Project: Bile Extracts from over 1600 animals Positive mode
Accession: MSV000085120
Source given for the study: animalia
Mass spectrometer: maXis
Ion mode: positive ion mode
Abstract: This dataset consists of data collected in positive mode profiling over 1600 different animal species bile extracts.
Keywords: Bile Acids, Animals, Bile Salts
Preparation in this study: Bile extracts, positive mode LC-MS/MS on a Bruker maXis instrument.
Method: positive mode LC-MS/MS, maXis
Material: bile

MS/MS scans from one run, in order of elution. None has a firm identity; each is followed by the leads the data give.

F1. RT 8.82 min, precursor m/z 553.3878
> 40 %: m/z 313.179
10–40 %: m/z 553.389 [precursor], 314.183
≤ 10 %: m/z 263.194 [C15H28NaO2+], 315.176, 550.626, 551.637, 312.164, 497.292
Call: Tentative composition C30H58NaO5S+. (p = 0.71).
Ranked candidates for C30H58O5S [M+Na]+: Didodecyl 3,3'-sulphinylbispropionate, CCCCCCCCCCCCOC(=O)CC[S+]([O-])CCC(=O)OCCCCCCCCCCCC: 0.37 | none of these: 0.63

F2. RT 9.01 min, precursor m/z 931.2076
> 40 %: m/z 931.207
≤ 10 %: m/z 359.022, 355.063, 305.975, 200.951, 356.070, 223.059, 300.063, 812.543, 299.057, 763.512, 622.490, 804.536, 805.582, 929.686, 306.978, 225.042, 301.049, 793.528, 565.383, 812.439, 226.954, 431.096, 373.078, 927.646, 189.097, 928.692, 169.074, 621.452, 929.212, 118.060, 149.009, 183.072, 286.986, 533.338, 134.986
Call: Reads as siloxane background ion. This scan alone may not settle the call. (p = 0.93)

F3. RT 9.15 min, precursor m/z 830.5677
> 40 %: m/z 184.069, 647.500, 355.070, 146.976
10–40 %: m/z 830.568 [precursor], 771.485 [C43H73NaO8P+ loss of C3H9N], 167.051, 299.063, 239.089, 356.067, 645.483, 225.039, 648.496, 772.498, 647.411, 769.484
≤ 10 %: m/z 373.082, 773.502 [C43H75NaO8P+ loss of C3H7N], 359.025, 625.493, 646.505, 646.460, 281.052, 624.507, 240.092, 770.459, 762.453, 300.060, 416.039, 648.364 [C33H56NNaO8P+ loss of C13H26], 649.478, 241.097, 415.057, 417.030, 671.577, 812.491
Call: Tentative composition C46H82NNaO8P+. (p = 0.56)

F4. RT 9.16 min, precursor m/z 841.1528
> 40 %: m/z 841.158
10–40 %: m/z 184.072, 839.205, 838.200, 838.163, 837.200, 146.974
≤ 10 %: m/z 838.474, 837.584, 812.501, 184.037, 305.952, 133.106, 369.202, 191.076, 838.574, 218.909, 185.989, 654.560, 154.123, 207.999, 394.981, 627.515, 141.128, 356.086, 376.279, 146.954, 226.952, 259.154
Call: Small ions: 154.123 C9H16NO+, 141.128 C9H17O+. No confident formula. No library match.

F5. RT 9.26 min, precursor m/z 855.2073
> 40 %: m/z 855.206 [precursor]
≤ 10 %: m/z 355.068, 356.069, 357.066, 299.060 [C9H15O11+], 359.024, 361.026, 223.061, 360.029, 371.098 [C25H16NaO2+], 373.094, 285.006, 300.058, 358.066, 301.060, 430.091, 372.099, 167.052 [C5H11O6+], 429.085, 431.084, 225.050
Call: Tentative composition C42H40NaO18+. This scan alone may not settle the call. (p = 0.77)

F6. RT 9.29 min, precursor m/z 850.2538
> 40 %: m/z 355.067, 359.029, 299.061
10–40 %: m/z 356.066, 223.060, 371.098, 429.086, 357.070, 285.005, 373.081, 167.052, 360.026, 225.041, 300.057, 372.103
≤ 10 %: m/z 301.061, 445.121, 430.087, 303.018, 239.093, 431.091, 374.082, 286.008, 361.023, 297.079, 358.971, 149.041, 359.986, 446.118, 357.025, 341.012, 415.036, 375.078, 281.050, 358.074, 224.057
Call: Reads as siloxane background ion. (p = 0.95)

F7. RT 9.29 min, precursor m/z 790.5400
> 40 %: m/z 184.070 [C5H15NO4P+]
10–40 %: m/z 164.006, 649.515 [C43H69O4+ loss of C2H8NO4P]
≤ 10 %: m/z 650.531, 790.545, 185.077 [C9H13O4+], 747.499, 341.301 [C21H41O3+], 748.499, 650.493, 120.962, 627.503, 627.534, 651.523, 788.529
Call: Tentative composition C45H77NO8P+. Class: Glycerophospholipids. (p = 0.71)

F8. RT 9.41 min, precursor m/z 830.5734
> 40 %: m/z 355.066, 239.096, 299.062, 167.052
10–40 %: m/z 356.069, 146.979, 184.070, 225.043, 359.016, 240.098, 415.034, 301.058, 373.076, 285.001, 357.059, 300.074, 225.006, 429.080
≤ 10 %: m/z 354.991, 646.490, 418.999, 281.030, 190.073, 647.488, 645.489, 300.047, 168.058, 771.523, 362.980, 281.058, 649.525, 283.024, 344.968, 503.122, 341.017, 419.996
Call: Probably PC 38:5, C46H82NO8P, as [M+Na]+. This scan alone may not settle the call. (p = 0.78)

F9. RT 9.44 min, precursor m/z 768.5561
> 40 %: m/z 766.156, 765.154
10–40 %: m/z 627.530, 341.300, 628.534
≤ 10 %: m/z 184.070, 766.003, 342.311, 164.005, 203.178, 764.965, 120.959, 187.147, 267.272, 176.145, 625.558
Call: Tentative composition C43H79NO8P+.

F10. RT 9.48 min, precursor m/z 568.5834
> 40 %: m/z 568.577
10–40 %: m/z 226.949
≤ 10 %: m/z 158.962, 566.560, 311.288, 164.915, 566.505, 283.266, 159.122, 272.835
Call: Reads as inorganic or metal-containing ion. This scan alone may not settle the call. (p = 0.61)

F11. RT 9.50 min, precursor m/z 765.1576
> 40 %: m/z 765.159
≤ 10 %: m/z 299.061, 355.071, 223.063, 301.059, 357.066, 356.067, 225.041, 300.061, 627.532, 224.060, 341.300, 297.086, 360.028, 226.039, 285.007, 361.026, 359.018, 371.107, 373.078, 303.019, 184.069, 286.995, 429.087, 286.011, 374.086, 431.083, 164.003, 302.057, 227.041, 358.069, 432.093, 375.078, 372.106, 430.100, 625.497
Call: Reads as siloxane background ion. This scan alone may not settle the call. (p = 0.93)

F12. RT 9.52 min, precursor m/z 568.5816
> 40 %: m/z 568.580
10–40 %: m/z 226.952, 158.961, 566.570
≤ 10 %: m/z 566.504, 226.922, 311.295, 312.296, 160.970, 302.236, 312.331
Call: Reads as inorganic or metal-containing ion. This scan alone may not settle the call. (p = 0.52)

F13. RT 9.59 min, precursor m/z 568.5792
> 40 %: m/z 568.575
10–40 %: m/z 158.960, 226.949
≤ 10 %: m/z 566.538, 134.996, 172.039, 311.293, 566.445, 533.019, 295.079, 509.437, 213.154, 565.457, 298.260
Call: Reads as inorganic or metal-containing ion. This scan alone may not settle the call. (p = 0.76)

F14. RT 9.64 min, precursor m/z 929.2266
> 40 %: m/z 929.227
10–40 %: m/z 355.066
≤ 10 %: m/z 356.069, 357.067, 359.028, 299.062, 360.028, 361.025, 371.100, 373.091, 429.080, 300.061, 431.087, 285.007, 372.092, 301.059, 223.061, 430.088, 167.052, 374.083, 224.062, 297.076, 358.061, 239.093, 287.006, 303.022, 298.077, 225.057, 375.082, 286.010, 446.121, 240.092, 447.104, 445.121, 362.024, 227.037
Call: Reads as siloxane background ion. (p = 0.95)

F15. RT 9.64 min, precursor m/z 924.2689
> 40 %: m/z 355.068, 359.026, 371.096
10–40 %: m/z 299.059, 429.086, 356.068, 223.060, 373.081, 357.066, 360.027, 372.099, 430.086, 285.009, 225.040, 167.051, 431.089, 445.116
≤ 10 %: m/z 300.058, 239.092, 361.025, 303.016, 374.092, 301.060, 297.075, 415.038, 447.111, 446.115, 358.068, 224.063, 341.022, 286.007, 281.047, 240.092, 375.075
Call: Reads as siloxane background ion. (p = 0.95)

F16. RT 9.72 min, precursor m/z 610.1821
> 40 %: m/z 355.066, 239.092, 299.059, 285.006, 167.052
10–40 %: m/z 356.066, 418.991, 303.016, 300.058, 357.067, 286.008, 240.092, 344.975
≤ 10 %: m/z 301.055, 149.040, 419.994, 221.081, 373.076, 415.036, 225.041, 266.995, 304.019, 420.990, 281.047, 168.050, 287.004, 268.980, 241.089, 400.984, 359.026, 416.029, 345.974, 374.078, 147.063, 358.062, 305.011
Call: Reads as siloxane background ion. (p = 0.95)
